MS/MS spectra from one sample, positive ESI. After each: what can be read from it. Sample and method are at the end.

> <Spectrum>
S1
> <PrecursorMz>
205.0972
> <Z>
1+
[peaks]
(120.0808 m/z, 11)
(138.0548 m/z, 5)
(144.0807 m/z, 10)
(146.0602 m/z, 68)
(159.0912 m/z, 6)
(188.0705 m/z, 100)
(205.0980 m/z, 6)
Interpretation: [M+H]+ of C11H12N2O2, probably Tryptophan, NC(Cc1c[nH]c2ccccc12)C(=O)O. Eluted at 0.9 min.
Possible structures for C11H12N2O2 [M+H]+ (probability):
  Tryptophan, NC(Cc1c[nH]c2ccccc12)C(=O)O 0.82
  something else 0.18
Peak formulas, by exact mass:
  205.0980 precursor
  188.0705 C11H10NO2+ (loss of NH3)
  159.0912 C10H11N2+ tryptophan immonium
  146.0602 C9H8NO+ (loss of C2H5NO)
  144.0807 C10H10N+ (loss of CH3NO2)
  138.0548 C7H8NO2+ (loss of C4H5N)
  120.0808 C8H10N+ (loss of C3H3NO2)

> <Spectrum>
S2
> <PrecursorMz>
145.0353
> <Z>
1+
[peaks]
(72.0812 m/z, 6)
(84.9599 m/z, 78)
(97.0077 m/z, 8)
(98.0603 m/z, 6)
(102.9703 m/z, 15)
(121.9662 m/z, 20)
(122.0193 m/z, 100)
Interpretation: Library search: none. Formula: undetermined. Eluted at 1.1 min.

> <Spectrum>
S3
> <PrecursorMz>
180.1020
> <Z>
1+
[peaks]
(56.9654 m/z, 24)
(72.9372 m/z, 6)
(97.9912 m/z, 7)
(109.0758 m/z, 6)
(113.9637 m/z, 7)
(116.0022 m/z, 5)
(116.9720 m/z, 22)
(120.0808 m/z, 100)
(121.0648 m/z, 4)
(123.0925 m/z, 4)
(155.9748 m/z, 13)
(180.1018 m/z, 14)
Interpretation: Tentatively Methyl l-phenylalaninate, COC(=O)C(N)Cc1ccccc1 (C10H13NO2, [M+H]+). Eluted at 1.4 min.
Possible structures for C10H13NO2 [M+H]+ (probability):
  Methyl l-phenylalaninate, COC(=O)C(N)Cc1ccccc1 0.61
  something else 0.39
Peak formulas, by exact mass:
  180.1018 precursor
  121.0648 C8H9O+ (loss of C2H5NO)
  120.0808 C8H10N+ (loss of C2H4O2)

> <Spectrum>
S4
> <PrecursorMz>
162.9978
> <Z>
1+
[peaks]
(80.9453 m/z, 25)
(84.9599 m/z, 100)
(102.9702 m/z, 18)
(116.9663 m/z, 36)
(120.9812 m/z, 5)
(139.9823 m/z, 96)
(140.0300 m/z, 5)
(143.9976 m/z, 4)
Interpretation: Likely inorganic or metal-containing ion. A better scan would help confirm this. Eluted at 1.3 min.

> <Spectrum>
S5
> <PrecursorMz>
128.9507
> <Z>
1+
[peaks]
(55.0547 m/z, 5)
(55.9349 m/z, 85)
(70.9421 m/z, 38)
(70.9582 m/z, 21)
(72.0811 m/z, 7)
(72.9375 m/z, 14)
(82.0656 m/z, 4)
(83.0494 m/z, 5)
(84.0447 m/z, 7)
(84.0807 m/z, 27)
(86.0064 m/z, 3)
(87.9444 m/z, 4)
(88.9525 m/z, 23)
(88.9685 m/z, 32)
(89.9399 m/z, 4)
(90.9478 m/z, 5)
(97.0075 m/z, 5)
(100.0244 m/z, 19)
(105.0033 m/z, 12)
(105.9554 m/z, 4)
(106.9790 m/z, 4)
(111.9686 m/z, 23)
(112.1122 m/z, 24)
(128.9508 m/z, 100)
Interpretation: Likely inorganic or metal-containing ion. Eluted at 0.9 min.

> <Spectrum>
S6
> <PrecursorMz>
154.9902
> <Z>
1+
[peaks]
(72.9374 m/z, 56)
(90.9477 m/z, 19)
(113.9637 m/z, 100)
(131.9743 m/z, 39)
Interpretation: Likely inorganic or metal-containing ion. Eluted at 1.1 min.

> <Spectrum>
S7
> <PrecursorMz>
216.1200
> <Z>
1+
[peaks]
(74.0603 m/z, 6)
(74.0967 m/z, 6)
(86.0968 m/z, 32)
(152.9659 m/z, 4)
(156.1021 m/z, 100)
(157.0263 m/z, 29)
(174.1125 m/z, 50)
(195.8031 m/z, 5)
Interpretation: C10H18NO4+; most likely C10H17NO4 as [M+H]+. No structure assigned. Eluted at 1.1 min.
Peak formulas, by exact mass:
  174.1125 C8H16NO3+ (loss of C2H2O)
  156.1021 C8H14NO2+ (loss of C2H4O2)
  86.0968 C5H12N+
  74.0967 C4H12N+
  74.0603 C3H8NO+

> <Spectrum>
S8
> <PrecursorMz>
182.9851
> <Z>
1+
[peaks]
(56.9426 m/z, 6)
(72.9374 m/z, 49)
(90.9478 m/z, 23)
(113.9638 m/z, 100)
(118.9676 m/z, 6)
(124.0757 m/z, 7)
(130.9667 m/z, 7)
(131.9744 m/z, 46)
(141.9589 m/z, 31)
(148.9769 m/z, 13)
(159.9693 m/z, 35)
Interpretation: Likely inorganic or metal-containing ion. Eluted at 1.2 min.

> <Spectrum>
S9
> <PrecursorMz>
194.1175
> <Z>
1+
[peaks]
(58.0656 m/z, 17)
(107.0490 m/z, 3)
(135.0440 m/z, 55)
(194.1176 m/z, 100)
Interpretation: Tentatively (4-carboxyphenyl)methyl-trimethylazanium, C[N+](C)(C)Cc1ccc(C(=O)O)cc1 or a related isomer (C11H16NO2, [M]+). Eluted at 1.1 min.
Possible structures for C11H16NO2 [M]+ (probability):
  (4-carboxyphenyl)methyl-trimethylazanium, C[N+](C)(C)Cc1ccc(C(=O)O)cc1 0.48
  (3-carboxyphenyl)methyl-trimethylazanium, C[N+](C)(C)Cc1cccc(C(=O)O)c1 0.06
  something else 0.46
Peak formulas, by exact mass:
  194.1176 precursor
  135.0440 C8H7O2+ (loss of C3H9N)
  107.0490 C7H7O+ (loss of C4H9NO)
  58.0656 C3H8N+

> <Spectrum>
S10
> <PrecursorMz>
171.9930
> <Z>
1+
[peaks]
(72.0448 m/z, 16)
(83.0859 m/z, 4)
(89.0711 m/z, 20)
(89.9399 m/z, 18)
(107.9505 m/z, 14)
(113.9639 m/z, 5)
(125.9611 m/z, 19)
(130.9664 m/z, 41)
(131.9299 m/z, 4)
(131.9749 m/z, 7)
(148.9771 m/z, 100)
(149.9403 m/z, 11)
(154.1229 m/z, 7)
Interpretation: Likely inorganic or metal-containing ion. Eluted at 1.1 min.

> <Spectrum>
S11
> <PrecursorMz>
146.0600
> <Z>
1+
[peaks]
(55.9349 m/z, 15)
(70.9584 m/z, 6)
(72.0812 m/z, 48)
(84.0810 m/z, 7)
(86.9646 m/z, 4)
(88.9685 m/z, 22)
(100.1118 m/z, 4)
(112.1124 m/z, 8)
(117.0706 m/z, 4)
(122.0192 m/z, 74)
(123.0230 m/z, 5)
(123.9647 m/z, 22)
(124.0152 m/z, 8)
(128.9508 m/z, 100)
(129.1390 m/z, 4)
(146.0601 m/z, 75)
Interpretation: Ion formula C9H8NO+; adduct and structure open. A better scan would help confirm this. Some main peaks are unassigned, so the spectrum may be mixed. Eluted at 1.4 min.

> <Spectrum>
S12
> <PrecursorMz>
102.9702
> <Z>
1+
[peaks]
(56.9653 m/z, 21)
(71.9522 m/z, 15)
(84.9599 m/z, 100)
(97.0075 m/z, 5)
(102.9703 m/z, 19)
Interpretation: Likely inorganic or metal-containing ion. Eluted at 1.3 min.

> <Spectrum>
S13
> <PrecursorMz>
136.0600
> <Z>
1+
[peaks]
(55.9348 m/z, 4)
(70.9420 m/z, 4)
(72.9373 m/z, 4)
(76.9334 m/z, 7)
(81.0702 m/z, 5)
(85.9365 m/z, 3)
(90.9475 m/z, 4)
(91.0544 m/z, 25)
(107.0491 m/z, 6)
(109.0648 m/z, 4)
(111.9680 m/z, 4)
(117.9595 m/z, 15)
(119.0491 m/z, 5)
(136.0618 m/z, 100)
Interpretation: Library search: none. Formula: undetermined. Eluted at 0.9 min.

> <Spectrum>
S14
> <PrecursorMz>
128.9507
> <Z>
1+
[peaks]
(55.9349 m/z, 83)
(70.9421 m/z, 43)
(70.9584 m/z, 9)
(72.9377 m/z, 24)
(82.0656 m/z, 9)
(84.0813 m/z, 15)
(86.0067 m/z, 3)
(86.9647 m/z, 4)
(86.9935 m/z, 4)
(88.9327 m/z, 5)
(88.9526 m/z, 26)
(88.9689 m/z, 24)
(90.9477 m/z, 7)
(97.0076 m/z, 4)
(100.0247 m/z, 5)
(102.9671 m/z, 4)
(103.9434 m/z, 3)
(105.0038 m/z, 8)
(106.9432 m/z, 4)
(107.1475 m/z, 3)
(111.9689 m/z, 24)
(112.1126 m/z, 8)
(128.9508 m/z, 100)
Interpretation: Likely inorganic or metal-containing ion. Eluted at 1.4 min.

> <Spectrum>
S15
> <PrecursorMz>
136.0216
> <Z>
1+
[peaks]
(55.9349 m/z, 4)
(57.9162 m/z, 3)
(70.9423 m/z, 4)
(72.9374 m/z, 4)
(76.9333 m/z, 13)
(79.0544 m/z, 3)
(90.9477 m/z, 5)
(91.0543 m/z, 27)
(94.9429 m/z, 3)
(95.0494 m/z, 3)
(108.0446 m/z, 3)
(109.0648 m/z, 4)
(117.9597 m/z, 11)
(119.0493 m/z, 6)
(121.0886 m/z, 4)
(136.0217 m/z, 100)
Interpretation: Likely inorganic or metal-containing ion. Eluted at 0.9 min.

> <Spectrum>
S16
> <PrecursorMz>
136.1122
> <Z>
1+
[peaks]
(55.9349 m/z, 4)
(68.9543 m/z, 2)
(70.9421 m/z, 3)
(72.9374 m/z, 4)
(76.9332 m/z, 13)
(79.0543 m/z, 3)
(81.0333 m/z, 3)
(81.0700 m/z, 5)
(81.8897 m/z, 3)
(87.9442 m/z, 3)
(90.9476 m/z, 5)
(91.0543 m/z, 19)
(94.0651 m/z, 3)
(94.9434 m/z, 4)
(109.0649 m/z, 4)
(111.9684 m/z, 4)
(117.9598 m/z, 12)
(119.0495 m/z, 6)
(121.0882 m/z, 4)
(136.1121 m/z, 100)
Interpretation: Ion formula C9H14N+; adduct and structure open. Eluted at 1.2 min.

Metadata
Organism or sample type: Rattus norvegicus
Instrument: Q Exactive
Preparation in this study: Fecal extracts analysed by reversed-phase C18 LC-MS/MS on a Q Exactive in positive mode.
Material: feces
Treatment: prebiotic diet
Setting: chronic disruption of rhythms
Data set: ONR Primary - Rat - fecal
